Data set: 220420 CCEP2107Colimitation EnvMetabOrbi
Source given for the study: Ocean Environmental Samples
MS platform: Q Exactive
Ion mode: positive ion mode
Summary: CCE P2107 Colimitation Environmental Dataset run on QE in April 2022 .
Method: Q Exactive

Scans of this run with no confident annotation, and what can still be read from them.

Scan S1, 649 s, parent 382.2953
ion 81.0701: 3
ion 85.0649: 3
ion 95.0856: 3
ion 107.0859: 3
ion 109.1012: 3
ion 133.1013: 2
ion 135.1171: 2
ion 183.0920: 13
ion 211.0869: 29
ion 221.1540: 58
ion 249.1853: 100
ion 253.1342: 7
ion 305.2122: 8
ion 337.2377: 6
Best ion formula, uncertain: C22H40NO4+.
Peaks: 221.1540: C14H21O2+; 249.1853: C16H25O2+; 305.2122: C19H29O3+ (loss of C3H11NO); 337.2377: C20H33O4+ (loss of C2H7N)

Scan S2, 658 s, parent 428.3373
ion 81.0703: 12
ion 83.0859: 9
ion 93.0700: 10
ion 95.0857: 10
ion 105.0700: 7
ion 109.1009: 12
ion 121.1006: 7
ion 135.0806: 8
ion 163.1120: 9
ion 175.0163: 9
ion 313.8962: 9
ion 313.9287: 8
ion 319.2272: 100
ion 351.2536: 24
Best ion formula, uncertain: C24H46NO5+. The call may need more than this one scan.

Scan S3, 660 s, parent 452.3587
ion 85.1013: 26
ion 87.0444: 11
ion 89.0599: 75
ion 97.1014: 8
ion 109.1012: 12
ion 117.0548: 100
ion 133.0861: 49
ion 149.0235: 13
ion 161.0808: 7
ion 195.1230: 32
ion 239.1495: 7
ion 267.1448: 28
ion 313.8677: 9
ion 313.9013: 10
Tentatively CCCCCCCCCCCCOCCOCCOCCOCCOCC(=O)OC or a related isomer (C23H46O7, [M+NH4]+). Likely class: Carboxylic acids and derivatives.
Structure candidates for C23H46O7 [M+NH4]+, most likely first: CCCCCCCCCCCCOCCOCCOCCOCCOCC(=O)OC: 57%; something else: 43%
Peaks: 85.1013: C6H13+; 87.0444: C4H7O2+; 89.0599: C4H9O2+; 97.1014: C7H13+; 109.1012: C8H13+; 117.0548: C5H9O3+; 133.0861: C6H13O3+; 161.0808: C7H13O4+; 195.1230: C8H19O5+; 239.1495: C10H23O6+; 267.1448: C11H23O7+

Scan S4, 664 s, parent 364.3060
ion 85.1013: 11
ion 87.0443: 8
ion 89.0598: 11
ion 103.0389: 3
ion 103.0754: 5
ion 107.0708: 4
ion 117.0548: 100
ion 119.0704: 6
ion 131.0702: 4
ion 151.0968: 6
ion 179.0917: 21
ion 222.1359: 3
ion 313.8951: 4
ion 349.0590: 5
Tentatively methyl 2-[2-(2-dodecoxyethoxy)ethoxy]acetate, CCCCCCCCCCCCOCCOCCOCC(=O)OC or a related isomer (C19H38O5, [M+NH4]+).
Structure candidates for C19H38O5 [M+NH4]+, most likely first: methyl 2-[2-(2-dodecoxyethoxy)ethoxy]acetate, CCCCCCCCCCCCOCCOCCOCC(=O)OC: 55%; something else: 45%
Peaks: 85.1013: C6H13+; 87.0443: C4H7O2+; 103.0754: C5H11O2+; 107.0708: C4H11O3+; 117.0548: C5H9O3+; 119.0704: C5H11O3+; 151.0968: C6H15O4+; 179.0917: C7H15O5+

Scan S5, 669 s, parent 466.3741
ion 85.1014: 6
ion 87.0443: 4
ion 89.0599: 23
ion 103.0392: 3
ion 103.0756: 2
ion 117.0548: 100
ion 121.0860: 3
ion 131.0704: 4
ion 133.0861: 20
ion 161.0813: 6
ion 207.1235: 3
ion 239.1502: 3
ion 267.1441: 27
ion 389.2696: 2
Tentatively CCCCCCCCCCCCCOCCOCCOCCOCCOCC(=O)OC or a related isomer (C24H48O7, [M+NH4]+). Likely class: Carboxylic acids and derivatives.
Structure candidates for C24H48O7 [M+NH4]+, most likely first: CCCCCCCCCCCCCOCCOCCOCCOCCOCC(=O)OC: 62%; something else: 38%
Peaks: 85.1014: C6H13+; 87.0443: C4H7O2+; 117.0548: C5H9O3+; 131.0704: C6H11O3+; 161.0813: C7H13O4+; 267.1441: C11H23O7+

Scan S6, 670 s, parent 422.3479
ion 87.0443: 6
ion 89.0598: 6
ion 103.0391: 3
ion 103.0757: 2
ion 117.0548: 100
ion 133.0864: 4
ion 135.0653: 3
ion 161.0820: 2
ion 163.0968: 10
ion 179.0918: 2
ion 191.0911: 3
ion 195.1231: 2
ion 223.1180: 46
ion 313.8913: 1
Tentatively methyl 2-[2-[2-(2-tridecoxyethoxy)ethoxy]ethoxy]acetate, CCCCCCCCCCCCCOCCOCCOCCOCC(=O)OC or a related isomer (C22H44O6, [M+NH4]+). Likely class: Carboxylic acids and derivatives.
Structure candidates for C22H44O6 [M+NH4]+, most likely first: methyl 2-[2-[2-(2-tridecoxyethoxy)ethoxy]ethoxy]acetate, CCCCCCCCCCCCCOCCOCCOCCOCC(=O)OC: 62%; something else: 38%
Peaks: 87.0443: C4H7O2+; 117.0548: C5H9O3+; 163.0968: C7H15O4+; 223.1180: C9H19O6+

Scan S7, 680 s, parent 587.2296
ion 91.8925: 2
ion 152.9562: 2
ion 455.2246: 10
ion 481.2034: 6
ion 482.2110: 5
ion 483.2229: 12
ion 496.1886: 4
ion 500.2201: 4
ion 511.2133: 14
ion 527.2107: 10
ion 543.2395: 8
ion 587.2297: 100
Likely formula C35H30N4O5 ([M+H]+, ion C35H31N4O5+). Likely class: Tetrapyrroles and derivatives.
Structure candidates for C35H30N4O5 [M+H]+, most likely first: C=CC1=C(C)c2cc3[nH]c(c(C=CC(=O)O)c3C)c3c4nc(cc5[nH]c(cc1n2)c(C)c5C=C)C(C)=C4C(=O)C3C(=O)OC: 44%; something else: 56%
Peaks: 481.2034: C32H25N4O+; 496.1886: C29H26N3O5+ (loss of C6H5N); 511.2133: C33H27N4O2+ (loss of C2H4O3); 543.2395: C34H31N4O3+ (loss of CO2); 587.2297: C35H31N4O5+ (precursor)

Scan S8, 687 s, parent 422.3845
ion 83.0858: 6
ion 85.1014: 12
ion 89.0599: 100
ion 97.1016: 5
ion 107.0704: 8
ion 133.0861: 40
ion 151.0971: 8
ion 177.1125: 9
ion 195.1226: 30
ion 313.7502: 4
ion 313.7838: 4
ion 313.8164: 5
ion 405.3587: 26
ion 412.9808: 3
Tentatively 2-[2-[2-(2-pentadecoxyethoxy)ethoxy]ethoxy]ethanol, CCCCCCCCCCCCCCCOCCOCCOCCOCCO or a related isomer (C23H48O5, [M+NH4]+). Likely class: Organooxygen compounds.
Structure candidates for C23H48O5 [M+NH4]+, most likely first: 2-[2-[2-(2-pentadecoxyethoxy)ethoxy]ethoxy]ethanol, CCCCCCCCCCCCCCCOCCOCCOCCOCCO: 51%; something else: 49%
Peaks: 83.0858: C6H11+; 85.1014: C6H13+; 97.1016: C7H13+; 107.0704: C4H11O3+; 151.0971: C6H15O4+; 195.1226: C8H19O5+; 405.3587: C23H49O5+ (loss of NH3)
